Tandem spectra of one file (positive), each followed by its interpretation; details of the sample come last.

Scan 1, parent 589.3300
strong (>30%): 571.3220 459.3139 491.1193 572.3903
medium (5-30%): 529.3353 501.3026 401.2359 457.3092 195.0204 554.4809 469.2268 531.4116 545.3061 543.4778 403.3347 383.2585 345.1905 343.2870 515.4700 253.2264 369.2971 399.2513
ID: Precursor loses H2O to 571.3220. RT 1.5 min.

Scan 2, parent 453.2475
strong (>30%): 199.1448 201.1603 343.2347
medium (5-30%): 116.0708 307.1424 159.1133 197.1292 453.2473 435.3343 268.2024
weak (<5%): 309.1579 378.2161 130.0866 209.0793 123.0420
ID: Small ions: 159.1133 C7H15N2O2+, 116.0708 C5H10NO2+. RT 2.8 min.

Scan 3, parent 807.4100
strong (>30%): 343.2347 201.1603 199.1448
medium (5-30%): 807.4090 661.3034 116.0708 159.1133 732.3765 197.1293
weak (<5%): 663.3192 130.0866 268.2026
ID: Small ions: 159.1133 C7H15N2O2+, 116.0708 C5H10NO2+. RT 4.8 min.

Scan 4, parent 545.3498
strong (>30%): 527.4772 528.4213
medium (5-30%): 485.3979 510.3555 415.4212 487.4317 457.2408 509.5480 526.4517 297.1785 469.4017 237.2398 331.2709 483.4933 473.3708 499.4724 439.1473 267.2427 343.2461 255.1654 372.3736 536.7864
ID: Ion formula probably C31H50N2O4P+. This ion alone may not settle the call. Some main peaks are unassigned, so the spectrum may be mixed. RT 6.3 min.

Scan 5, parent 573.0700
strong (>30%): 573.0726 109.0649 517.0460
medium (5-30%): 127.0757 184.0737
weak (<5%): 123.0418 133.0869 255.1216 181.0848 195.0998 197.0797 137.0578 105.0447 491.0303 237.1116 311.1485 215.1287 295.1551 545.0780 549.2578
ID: Small ions: 127.0757 C7H11O2+, 109.0649 C7H9O+. RT 7.0 min.

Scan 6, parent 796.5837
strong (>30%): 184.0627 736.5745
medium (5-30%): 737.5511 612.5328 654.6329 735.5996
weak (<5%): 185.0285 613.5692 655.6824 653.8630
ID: Ion formula C45H83NO8P+; adduct and structure open. A better scan would help confirm this. Some main peaks are unassigned, so the spectrum may be mixed. RT 20.3 min.

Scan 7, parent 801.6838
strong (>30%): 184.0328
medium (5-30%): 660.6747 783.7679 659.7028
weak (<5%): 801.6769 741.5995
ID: Ion formula probably C46H94N2O6P+. RT 23.6 min.

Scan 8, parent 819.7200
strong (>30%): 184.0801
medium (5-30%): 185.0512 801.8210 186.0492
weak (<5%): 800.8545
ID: Ion formula probably C47H98N2O6P+. What was isolated is the M+2 isotope of that ion. RT 24.8 min.

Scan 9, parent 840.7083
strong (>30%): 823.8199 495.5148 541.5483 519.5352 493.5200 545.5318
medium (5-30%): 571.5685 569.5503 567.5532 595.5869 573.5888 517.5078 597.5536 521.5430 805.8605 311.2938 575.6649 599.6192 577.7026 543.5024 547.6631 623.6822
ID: Ion formula C53H94NO6+; adduct and structure open. A better scan would help confirm this. RT 26.3 min.

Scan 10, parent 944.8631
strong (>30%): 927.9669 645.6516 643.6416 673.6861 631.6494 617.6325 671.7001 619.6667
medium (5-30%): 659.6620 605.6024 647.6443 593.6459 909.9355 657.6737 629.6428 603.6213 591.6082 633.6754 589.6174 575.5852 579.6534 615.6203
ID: Ion formula probably C60H114NO6+. RT 29.3 min.

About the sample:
Organism or sample type: Homo sapiens
Instrument: LTQ Orbitrap Velos
Treatment: Ebola virus infection
Material: hepatocarcinoma cell line cells
Extract: chloroform/methanol lipid phase (MPLEx)
Method: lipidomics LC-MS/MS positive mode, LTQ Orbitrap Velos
Time: 48 h
Data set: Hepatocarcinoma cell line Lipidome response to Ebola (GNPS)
